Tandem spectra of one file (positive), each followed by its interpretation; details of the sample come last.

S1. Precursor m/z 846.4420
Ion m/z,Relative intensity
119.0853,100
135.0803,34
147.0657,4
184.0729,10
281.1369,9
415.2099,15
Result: Tentative composition C48H64NO12+. Another ion of the same compound would help confirm this. Observed at 48 s. Energy setting: 30.
Peak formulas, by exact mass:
415.2099: C24H31O6+
281.1369: C15H21O5+
147.0657: C6H11O4+
135.0803: C9H11O+
119.0853: C9H11+

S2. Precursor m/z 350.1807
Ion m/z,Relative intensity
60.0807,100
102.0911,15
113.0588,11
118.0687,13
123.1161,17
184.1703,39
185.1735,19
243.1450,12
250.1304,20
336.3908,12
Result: Fragments with one fitting formula: 102.0911 C5H12NO+, 60.0807 C3H10N+. Formula: undetermined. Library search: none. Observed at 49 s. Energy setting: 30.

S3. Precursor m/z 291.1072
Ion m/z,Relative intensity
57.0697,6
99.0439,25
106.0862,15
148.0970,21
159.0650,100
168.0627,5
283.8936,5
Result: Ion formula C12H19O8+; adduct and structure open. A better scan would help confirm this. Observed at 49 s. Energy setting: 30.
Peak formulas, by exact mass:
159.0650: C7H11O4+
99.0439: C5H7O2+
57.0697: C4H9+

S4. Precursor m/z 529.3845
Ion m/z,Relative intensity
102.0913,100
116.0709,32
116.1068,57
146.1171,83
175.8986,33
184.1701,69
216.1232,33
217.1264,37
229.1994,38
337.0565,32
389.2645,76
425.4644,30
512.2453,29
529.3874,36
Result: Ion formula C28H53N2O7+; adduct and structure open. A better scan would help confirm this. Observed at 49 s. Energy setting: 30.
Peak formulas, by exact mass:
529.3874: precursor
389.2645: C19H37N2O6+
216.1232: C10H18NO4+
184.1701: C11H22NO+
146.1171: C7H16NO2+
116.1068: C6H14NO+
116.0709: C5H10NO2+
102.0913: C5H12NO+

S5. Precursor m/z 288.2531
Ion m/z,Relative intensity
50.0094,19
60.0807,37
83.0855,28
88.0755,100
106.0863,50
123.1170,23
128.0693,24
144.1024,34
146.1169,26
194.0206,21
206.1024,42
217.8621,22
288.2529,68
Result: Likely formula C16H33NO3 ([M+H]+, ion C16H34NO3+). The spectrum may be mixed. Observed at 49 s. Energy setting: 30.
Candidates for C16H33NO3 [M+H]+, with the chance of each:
Lauryl diethanolamide, CCCCCCCCCCCC(=O)N(CCO)CCO: 0.28
N-[2-(2-hydroxyethoxy)ethyl]dodecanamide, CCCCCCCCCCCC(=O)NCCOCCO: 0.05
not listed: 0.67
Peak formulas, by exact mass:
288.2529: precursor
146.1169: C7H16NO2+
144.1024: C7H14NO2+
123.1170: C9H15+
106.0863: C4H12NO2+
88.0755: C4H10NO+
83.0855: C6H11+
60.0807: C3H10N+

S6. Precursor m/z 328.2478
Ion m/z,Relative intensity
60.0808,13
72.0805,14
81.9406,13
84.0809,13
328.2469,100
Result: Ion formula C18H34NO4+; adduct and structure open. A better scan would help confirm this. The spectrum may be mixed. Observed at 49 s. Energy setting: 30.
Peak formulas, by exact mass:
328.2469: precursor
84.0809: C5H10N+
72.0805: C4H10N+
60.0808: C3H10N+

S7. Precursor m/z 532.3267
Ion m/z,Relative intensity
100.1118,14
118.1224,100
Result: Tentative composition C30H46NO7+. Another ion of the same compound would help confirm this. Observed at 50 s. Energy setting: 30.
Peak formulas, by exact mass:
118.1224: C6H16NO+
100.1118: C6H14N+

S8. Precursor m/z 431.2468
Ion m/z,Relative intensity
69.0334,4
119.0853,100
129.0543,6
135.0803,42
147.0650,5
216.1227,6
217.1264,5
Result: Ion formula C21H36NO8+; adduct and structure open. What was isolated is the M+1 isotope of that ion. Observed at 50 s. Energy setting: 30.

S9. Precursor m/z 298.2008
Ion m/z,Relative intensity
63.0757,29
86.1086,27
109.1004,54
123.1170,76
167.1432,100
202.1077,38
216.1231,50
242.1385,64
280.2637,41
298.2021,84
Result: Tentative composition C16H28NO4+. A better scan would help confirm this. Observed at 50 s. Energy setting: 30.
Peak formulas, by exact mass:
298.2021: precursor
242.1385: C12H20NO4+ loss of C4H8
216.1231: C10H18NO4+ loss of C6H10
202.1077: C9H16NO4+ loss of C7H12
167.1432: C11H19O+
123.1170: C9H15+
109.1004: C8H13+

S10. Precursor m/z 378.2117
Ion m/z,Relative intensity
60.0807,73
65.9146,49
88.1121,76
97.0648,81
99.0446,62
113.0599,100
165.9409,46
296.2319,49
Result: Ion formula C17H32NO8+; adduct and structure open. A better scan would help confirm this. Observed at 50 s. Energy setting: 30.
Peak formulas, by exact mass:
113.0599: C6H9O2+
99.0446: C5H7O2+
97.0648: C6H9O+

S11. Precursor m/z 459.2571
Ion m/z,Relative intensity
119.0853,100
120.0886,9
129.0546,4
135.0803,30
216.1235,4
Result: Fragments with one fitting formula: 135.0803 C9H11O+, 119.0853 C9H11+. Formula: undetermined. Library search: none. Observed at 50 s. Energy setting: 30.

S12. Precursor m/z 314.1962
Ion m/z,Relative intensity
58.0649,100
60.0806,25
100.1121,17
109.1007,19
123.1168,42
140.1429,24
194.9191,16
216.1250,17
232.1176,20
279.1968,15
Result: Tentative composition C16H28NO5+. The spectrum may be mixed. Observed at 51 s. Energy setting: 30.
Candidates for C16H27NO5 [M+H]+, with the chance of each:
CC(=O)CC(=O)OC(C)C(=O)OC1CC(C)(C)NC(C)(C)C1: 0.15
not listed: 0.85
Peak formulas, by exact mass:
232.1176: C10H18NO5+ loss of C6H10
140.1429: C9H18N+
123.1168: C9H15+
109.1007: C8H13+
100.1121: C6H14N+
60.0806: C3H10N+
58.0649: C3H8N+

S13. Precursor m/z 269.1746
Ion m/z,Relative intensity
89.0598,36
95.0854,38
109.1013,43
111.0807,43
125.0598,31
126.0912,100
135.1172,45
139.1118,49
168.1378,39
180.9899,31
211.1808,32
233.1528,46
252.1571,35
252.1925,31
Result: Ion formula C15H25O4+; adduct and structure open. A better scan would help confirm this. The spectrum may be mixed. Observed at 51 s. Energy setting: 30.
Peak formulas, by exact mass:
233.1528: C15H21O2+ loss of 2 H2O
139.1118: C9H15O+
135.1172: C10H15+
125.0598: C7H9O2+
111.0807: C7H11O+
109.1013: C8H13+
95.0854: C7H11+

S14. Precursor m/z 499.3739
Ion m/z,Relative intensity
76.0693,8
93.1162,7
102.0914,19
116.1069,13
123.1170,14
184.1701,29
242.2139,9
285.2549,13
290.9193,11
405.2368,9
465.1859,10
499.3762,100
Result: Tentative composition C27H51N2O6+. A better scan would help confirm this. Observed at 51 s. Energy setting: 30.
Peak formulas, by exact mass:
499.3762: precursor
184.1701: C11H22NO+
123.1170: C9H15+
116.1069: C6H14NO+
102.0914: C5H12NO+

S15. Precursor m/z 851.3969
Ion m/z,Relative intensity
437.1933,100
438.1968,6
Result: Tentative composition C48H60NaO12+. Observed at 51 s. Energy setting: 30.
Peak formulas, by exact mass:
437.1933: C24H30NaO6+

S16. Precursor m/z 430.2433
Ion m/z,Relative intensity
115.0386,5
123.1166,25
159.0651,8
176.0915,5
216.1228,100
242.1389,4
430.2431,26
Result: [M+H]+ of C21H35NO8, probably COC(=O)CCC(=O)OCCN1C(C)(C)CC(OC(=O)CCC(=O)OC)CC1(C)C. Class: Carboxylic acids and derivatives. Observed at 51 s. Energy setting: 30.
Candidates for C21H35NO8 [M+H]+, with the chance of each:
COC(=O)CCC(=O)OCCN1C(C)(C)CC(OC(=O)CCC(=O)OC)CC1(C)C: 0.78
not listed: 0.22
Peak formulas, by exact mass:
430.2431: precursor
242.1389: C12H20NO4+
216.1228: C10H18NO4+
176.0915: C7H14NO4+
159.0651: C7H11O4+ (piece *CCOC(=O)CCC(=O)OC)
123.1166: C9H15+
115.0386: C5H7O3+ (piece *C(=O)CCC(=O)OC)

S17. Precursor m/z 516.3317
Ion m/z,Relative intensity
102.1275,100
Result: Fragments with one fitting formula: 102.1275 C6H16N+. Tentative formulas, best first: C30H46NO6+, score 0.73. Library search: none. Observed at 51 s. Energy setting: 30.

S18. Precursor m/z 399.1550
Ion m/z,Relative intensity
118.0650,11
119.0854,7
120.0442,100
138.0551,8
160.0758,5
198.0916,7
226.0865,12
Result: [M+H]+ of C21H22N2O6; best candidate, uncertain: Nc1ccccc1C(=O)OCC1OC(n2ccc3ccccc32)C(O)C(O)C1O. Observed at 51 s. Energy setting: 30.
Candidates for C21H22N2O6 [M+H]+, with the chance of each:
Nc1ccccc1C(=O)OCC1OC(n2ccc3ccccc32)C(O)C(O)C1O: 0.66
not listed: 0.34
Peak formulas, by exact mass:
226.0865: C14H12NO2+
198.0916: C13H12NO+
160.0758: C10H10NO+
138.0551: C7H8NO2+
120.0442: C7H6NO+
119.0854: C9H11+
118.0650: C8H8N+

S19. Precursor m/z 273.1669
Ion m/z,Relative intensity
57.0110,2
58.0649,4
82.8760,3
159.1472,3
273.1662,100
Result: Ion formula C12H26NaO5+; adduct and structure open. Another ion of the same compound would help confirm this. Observed at 52 s. Energy setting: 30.

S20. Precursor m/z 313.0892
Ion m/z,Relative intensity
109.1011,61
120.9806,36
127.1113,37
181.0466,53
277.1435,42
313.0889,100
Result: Tentative composition C12H18NaO8+. Observed at 52 s. Energy setting: 30.
Peak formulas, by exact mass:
313.0889: precursor
181.0466: C7H10NaO4+
127.1113: C8H15O+
109.1011: C8H13+

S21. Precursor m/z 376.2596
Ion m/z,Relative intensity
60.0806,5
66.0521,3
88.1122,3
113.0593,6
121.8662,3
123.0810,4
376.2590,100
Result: Likely formula C21H33N3O3 ([M+H]+, ion C21H34N3O3+). A better scan would help confirm this. The spectrum may be mixed. Observed at 52 s. Energy setting: 30.
Candidates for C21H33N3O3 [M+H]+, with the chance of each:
CC(C)(C)C(=O)Nc1cc(NC(=O)C(C)(C)C)cc(NC(=O)C(C)(C)C)c1: 0.43
CC(C)(C)C(=O)Nc1cccc(NC(=O)C(C)(C)C)c1NC(=O)C(C)(C)C: 0.04
N-[3,5-bis(2-methylbutanoylamino)phenyl]-2-methylbutanamide, CCC(C)C(=O)Nc1cc(NC(=O)C(C)CC)cc(NC(=O)C(C)CC)c1: 0.03
not listed: 0.50
Peak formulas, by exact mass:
376.2590: precursor
123.0810: C8H11O+
113.0593: C6H9O2+
88.1122: C5H14N+
60.0806: C3H10N+

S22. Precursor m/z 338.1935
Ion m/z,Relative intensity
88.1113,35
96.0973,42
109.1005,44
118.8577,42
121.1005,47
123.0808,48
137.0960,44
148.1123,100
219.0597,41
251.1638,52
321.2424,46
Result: Tentative composition C16H29NNaO5+. Another ion of the same compound would help confirm this. Observed at 52 s. Energy setting: 30.
Peak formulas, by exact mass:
251.1638: C15H23O3+ loss of CH6NNaO2
148.1123: C10H14N+
137.0960: C9H13O+
123.0808: C8H11O+
121.1005: C9H13+
109.1005: C8H13+
88.1113: C5H14N+

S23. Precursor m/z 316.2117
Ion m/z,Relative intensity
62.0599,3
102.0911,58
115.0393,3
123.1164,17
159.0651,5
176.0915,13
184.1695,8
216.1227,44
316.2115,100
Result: [M+H]+ of C16H29NO5; a weak lead is COC(=O)CCC(=O)OCCN1C(C)(C)CC(O)CC1(C)C or something close to it. Observed at 53 s. Energy setting: 30.
Candidates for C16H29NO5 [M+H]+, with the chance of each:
COC(=O)CCC(=O)OCCN1C(C)(C)CC(O)CC1(C)C: 0.33
C=C(CC(=O)OC)OOCCN1C(C)(C)CC(O)CC1(C)C: 0.13
CC1(C)CC(O)CC(C)(C)N1CCOC(=O)CCCC(=O)O (in silico): 0.04
not listed: 0.50
Peak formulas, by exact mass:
316.2115: precursor
216.1227: C10H18NO4+
184.1695: C11H22NO+
176.0915: C7H14NO4+
159.0651: C7H11O4+
123.1164: C9H15+
115.0393: C5H7O3+
102.0911: C5H12NO+
62.0599: C2H8NO+

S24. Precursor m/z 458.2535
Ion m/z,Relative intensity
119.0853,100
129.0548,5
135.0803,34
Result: Tentative formulas, best first: C26H36NO6+, score 0.90. Assuming C26H36NO6+: assigned ions: 135.0803 C9H11O+, 129.0548 C6H9O3+, 119.0853 C9H11+. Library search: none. Observed at 53 s. Energy setting: 30.

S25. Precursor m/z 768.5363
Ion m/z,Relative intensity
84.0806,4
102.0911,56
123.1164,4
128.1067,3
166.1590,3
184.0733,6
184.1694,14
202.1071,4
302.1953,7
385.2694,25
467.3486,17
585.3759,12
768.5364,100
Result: Fragments with one fitting formula: 166.1590 C11H20N+, 128.1067 C7H14NO+, 123.1164 C9H15+, 102.0911 C5H12NO+, 84.0806 C5H10N+. Formula: undetermined. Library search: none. Observed at 53 s. Energy setting: 30.

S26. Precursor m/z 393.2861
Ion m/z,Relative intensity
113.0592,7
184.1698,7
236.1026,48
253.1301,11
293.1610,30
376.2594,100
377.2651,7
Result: Ion formula C21H37N4O3+; adduct and structure open. A better scan would help confirm this. The spectrum may be mixed. Observed at 53 s. Energy setting: 30.
Peak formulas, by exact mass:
376.2594: C21H34N3O3+ loss of NH3
293.1610: C14H21N4O3+
236.1026: C11H14N3O3+
184.1698: C11H22NO+
113.0592: C6H9O2+

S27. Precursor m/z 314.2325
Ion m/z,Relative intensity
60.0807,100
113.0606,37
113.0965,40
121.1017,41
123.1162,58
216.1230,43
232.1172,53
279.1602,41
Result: Tentative composition C17H32NO4+. The spectrum may be mixed. Observed at 53 s. Energy setting: 30.
Peak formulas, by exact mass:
216.1230: C10H18NO4+ loss of C7H14
123.1162: C9H15+
121.1017: C9H13+
113.0965: C7H13O+
60.0807: C3H10N+

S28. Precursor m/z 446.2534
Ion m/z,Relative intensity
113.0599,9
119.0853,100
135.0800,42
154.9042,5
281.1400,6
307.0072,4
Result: Likely formula C25H32O6 ([M+NH4]+, ion C25H36NO6+). Observed at 54 s. Energy setting: 30.
Candidates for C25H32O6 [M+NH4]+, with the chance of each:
Cc1ccc(C2OC(C(O)CO)C3OC(c4ccc(C)c(C)c4)OC(C)C3O2)cc1C: 0.13
Cc1ccc(C2OC3COC(c4ccc(C(C)C)cc4)OC3C(C(O)CO)O2)cc1C: 0.09
Cc1ccc(C2OCC3OC(c4ccc(C(C)C)cc4)OC(C(O)CO)C3O2)cc1C: 0.05
not listed: 0.73
Peak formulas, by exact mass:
135.0800: C9H11O+
119.0853: C9H11+
113.0599: C6H9O2+

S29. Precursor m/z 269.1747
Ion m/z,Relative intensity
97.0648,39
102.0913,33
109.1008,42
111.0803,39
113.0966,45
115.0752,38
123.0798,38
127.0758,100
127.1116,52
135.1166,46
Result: Tentative composition C15H25O4+. Observed at 54 s. Energy setting: 30.
Peak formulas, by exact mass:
135.1166: C10H15+
127.1116: C8H15O+
127.0758: C7H11O2+
123.0798: C8H11O+
115.0752: C6H11O2+
113.0966: C7H13O+
111.0803: C7H11O+
109.1008: C8H13+
97.0648: C6H9O+

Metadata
Species: Caenorhabditis elegans
MS platform: Thermo Orbitrap ID-X Tribrid
Genotype: osm-8(dr170) mutant
Method: positive mode lipidomics, C18
Material: whole worms (day 1 adults)
Time: day 1 adult
Medium: NGM plates with OP50, 51 mM NaCl
This injection: sample source: C.Elegans tissue
Project: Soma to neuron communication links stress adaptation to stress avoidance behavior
